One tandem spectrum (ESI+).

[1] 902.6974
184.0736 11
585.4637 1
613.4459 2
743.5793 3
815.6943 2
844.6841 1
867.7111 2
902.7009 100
Likely the lipid PC O-46:7 (C54H96NO7P, [M+H]+). A better scan would help confirm this. Retention 8.2 min.
Assigned peaks: 902.7009 precursor; 585.4637 C34H66O5P+; 184.0736 C5H15NO4P+

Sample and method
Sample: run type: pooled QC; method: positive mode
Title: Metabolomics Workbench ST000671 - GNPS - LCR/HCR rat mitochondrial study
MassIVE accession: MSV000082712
